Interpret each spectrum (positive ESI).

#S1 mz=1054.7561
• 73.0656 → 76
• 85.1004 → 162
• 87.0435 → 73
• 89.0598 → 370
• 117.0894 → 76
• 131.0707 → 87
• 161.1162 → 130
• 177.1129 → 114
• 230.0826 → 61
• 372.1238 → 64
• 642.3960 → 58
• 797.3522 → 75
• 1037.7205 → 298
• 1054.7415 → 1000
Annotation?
Losses from the precursor: NH3 to 1037.7205. Low-mass fragments fit 131.0707 C6H11O3+, 89.0598 C4H9O2+, 87.0435 C4H7O2+, 85.1004 C6H13+, 73.0656 C4H9O+. Possible markers: 89.0598 (polyethylene glycol unit). No confident formula. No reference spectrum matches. tR 3.3 min.

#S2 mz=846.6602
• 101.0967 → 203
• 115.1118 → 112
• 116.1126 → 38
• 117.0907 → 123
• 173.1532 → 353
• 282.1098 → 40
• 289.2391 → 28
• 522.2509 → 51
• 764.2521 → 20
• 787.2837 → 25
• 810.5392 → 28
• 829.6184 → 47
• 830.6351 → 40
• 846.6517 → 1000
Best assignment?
C43H92NO14+; most likely C43H88O14 as [M+NH4]+. No structure assigned. Class: Organooxygen compounds. tR 3.5 min.
Ranked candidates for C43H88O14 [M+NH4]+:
  CCCCOCC(C)OCC(C)OCC(C)OCC(C)OCC(C)OCC(C)OCC(C)OCC(C)OCC(C)OCC(C)OCC(C)OCC(C)OCC(C)O (in silico), p=17%
  CCCCOC(C)COC(C)COC(C)COC(C)COC(C)COC(C)COC(C)COC(C)COC(C)COC(C)COC(C)COC(C)COC(C)CO, p=9%
  not listed, p=74%
Fragment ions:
  101.0967 = C6H13O+
  115.1118 = C7H15O+
  117.0907 = C6H13O2+
  173.1532 = C10H21O2+
  282.1098 = C14H18O6+•
  829.6184 = C43H89O14+ (NH3 lost)
  846.6517 = precursor

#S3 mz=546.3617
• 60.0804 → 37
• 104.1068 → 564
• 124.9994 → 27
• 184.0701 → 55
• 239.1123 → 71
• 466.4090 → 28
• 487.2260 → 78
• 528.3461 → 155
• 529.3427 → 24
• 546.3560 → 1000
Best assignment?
Likely the lipid LPC 20:3 (C28H52NO7P, [M+H]+). tR 3.5 min.
Fragment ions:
  60.0804 = C3H10N+
  104.1068 = C5H14NO+
  124.9994 = C2H6O4P+
  528.3461 = C28H51NO6P+ (H2O lost)
  546.3560 = precursor

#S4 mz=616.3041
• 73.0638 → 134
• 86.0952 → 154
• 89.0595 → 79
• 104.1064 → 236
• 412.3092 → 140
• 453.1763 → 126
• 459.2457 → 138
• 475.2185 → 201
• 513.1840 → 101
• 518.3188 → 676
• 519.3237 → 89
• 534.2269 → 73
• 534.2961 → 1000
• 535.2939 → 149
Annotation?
Losses from the precursor: H3PO4 to 518.3188. Low-mass fragments fit 104.1064 C5H14NO+, 89.0595 C4H9O2+. Possible markers: 104.1064 (choline). No confident formula. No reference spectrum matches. tR 3.6 min.

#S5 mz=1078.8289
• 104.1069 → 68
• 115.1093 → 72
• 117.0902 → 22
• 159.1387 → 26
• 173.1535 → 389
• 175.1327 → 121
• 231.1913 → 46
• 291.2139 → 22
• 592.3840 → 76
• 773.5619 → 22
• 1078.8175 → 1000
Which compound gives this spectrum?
Low-mass fragments fit 159.1387 C9H19O2+, 104.1069 C5H14NO+. Possible markers: 104.1069 (choline). No confident formula. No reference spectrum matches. tR 3.8 min.

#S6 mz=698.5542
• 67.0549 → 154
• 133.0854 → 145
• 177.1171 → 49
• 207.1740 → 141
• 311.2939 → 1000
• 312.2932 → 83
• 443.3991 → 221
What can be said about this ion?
Candidate ion formulas, none certain: C40H77NO6P+ (score 0.64, explains 88%). The first would be C40H76NO6P as [M+H]+. If C40H77NO6P+: peaks explained: 311.2939 C20H39O2+, 207.1740 C14H23O+, 67.0549 C5H7+. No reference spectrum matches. tR 4.7 min.

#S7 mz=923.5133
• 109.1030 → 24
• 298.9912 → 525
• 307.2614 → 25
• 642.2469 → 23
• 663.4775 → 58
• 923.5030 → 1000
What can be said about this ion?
Tentatively the lipid PI 38:5 (C47H81O13P, [M+K]+). tR 5.6 min.
Fragment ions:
  298.9912 = C6H13KO9P+
  307.2614 = C20H35O2+
  923.5030 = precursor

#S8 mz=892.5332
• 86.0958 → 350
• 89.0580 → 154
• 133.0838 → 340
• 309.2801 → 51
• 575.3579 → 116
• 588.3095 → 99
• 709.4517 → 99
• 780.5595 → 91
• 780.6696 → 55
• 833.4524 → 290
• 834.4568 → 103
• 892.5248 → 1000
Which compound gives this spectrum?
Losses from the precursor: C3H9N to 833.4524. Low-mass fragments fit 86.0958 C5H12N+. Possible markers: 86.0958 (leucine or isoleucine immonium). No confident formula. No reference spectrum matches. tR 5.8 min.

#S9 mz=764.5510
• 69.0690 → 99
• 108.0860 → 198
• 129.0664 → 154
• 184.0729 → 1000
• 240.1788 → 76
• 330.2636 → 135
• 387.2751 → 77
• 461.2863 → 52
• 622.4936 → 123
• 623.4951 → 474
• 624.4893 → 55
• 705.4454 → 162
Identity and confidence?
Likely the lipid PS 34:0 (C40H78NO10P, [M+H]+). tR 6.0 min.
Fragment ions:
  69.0690 = C5H9+
  184.0729 = C5H15NO4P+
  330.2636 = C18H36NO4+
  387.2751 = C21H39O6+
  461.2863 = C20H46O9P+
  622.4936 = C37H69NO4P+ (C3H10O6 lost)

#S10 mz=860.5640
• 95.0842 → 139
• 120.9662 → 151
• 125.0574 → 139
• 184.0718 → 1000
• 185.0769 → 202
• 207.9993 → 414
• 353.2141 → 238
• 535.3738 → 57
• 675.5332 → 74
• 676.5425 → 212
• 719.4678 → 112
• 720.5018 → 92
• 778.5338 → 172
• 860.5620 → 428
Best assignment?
Ion formula probably C50H80NNaO7P+. This ion alone may not settle the call. tR 6.0 min.
Fragment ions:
  125.0574 = C5H10NaO2+
  184.0718 = C10H11NNaO+
  353.2141 = C26H27N+•
  860.5620 = precursor

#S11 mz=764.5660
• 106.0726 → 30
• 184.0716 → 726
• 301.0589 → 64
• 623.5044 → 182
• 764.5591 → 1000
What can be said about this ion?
Ion formula probably C44H79NO7P+. Class: Glycerophospholipids. tR 6.0 min.
Fragment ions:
  184.0716 = C9H12O4+•
  764.5591 = precursor

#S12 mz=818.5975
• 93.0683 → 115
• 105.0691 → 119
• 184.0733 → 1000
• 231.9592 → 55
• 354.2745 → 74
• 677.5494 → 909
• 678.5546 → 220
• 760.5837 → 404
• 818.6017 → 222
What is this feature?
Ion formula probably C44H85NO10P+. This spectrum alone may not be enough to confirm it. tR 6.5 min.
Fragment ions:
  105.0691 = C8H9+
  184.0733 = C5H15NO4P+
  354.2745 = C17H41NO4P+
  677.5494 = C38H78O7P+ (C6H7NO3 lost)
  760.5837 = C42H83NO8P+ (C2H2O2 lost)

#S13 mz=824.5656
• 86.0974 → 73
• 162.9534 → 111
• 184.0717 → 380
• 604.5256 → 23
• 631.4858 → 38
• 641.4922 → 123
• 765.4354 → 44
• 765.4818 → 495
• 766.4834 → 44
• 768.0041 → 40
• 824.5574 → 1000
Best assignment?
Losses from the precursor: C3H9N to 765.4818. Low-mass fragments fit 86.0974 C5H12N+. No confident formula. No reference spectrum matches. tR 6.6 min.

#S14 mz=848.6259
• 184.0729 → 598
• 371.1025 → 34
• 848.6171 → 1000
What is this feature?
Ion formula probably C49H87NO8P+. Class: Glycerophospholipids. tR 6.6 min.
Fragment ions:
  184.0729 = C5H15NO4P+
  371.1025 = C20H20O5P+
  848.6171 = precursor

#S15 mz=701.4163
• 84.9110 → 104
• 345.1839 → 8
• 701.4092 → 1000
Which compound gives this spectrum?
Ion formula probably C42H63KO4P+. This ion alone may not settle the call. tR 6.7 min.

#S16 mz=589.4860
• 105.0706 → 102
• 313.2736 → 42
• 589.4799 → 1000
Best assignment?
Ion formula probably C35H66NaO5+. tR 6.8 min.
Fragment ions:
  105.0706 = C8H9+
  313.2736 = C19H37O3+
  589.4799 = precursor

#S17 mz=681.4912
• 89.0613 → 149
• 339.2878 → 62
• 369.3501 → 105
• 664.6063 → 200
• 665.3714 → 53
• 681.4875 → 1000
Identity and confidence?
Ion formula probably C41H70KO5+. This ion alone may not settle the call. tR 6.9 min.

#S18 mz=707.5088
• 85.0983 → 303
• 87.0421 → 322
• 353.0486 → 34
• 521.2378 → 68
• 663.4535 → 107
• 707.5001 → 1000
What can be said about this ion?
Ion formula probably C43H72KO5+. This ion alone may not settle the call. tR 6.9 min.

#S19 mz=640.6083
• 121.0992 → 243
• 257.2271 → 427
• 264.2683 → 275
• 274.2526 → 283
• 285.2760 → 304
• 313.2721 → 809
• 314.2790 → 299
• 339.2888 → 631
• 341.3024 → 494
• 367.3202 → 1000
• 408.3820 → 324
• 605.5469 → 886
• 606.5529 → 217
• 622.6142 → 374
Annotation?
No confident formula. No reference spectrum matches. tR 7.1 min.

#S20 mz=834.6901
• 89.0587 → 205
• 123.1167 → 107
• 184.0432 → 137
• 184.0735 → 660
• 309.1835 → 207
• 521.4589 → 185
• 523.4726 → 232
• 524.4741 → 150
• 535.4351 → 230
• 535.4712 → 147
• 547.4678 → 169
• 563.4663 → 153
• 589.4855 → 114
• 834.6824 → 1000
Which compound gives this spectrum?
Low-mass fragments fit 123.1167 C9H15+, 89.0587 C4H9O2+. Possible markers: 89.0587 (polyethylene glycol unit). No confident formula. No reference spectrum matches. tR 7.3 min.

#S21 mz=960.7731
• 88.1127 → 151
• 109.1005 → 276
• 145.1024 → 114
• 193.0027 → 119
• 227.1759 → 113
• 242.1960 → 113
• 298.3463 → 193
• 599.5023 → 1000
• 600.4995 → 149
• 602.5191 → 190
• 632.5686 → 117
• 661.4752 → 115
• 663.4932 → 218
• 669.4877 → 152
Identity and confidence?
Low-mass fragments fit 109.1005 C8H13+, 88.1127 C5H14N+. No confident formula. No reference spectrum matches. tR 7.3 min.

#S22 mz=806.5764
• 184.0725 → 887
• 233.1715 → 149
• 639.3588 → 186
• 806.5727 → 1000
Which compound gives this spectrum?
C46H81NO8P+; most likely C46H80NO8P as [M+H]+. No structure assigned. Class: Glycerophospholipids. tR 13.3 min.
Fragment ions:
  184.0725 = C5H15NO4P+
  806.5727 = precursor

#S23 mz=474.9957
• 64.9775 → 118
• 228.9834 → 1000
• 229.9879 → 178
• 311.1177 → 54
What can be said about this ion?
Likely inorganic or metal-containing ion. tR 13.8 min.

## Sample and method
Mass spectrometer: 6560 Q-TOF LC/MS
Study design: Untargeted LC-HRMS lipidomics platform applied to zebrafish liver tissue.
Run type: pooled QC
Project: Lipidomics of zebrafish liver tissues
Accession: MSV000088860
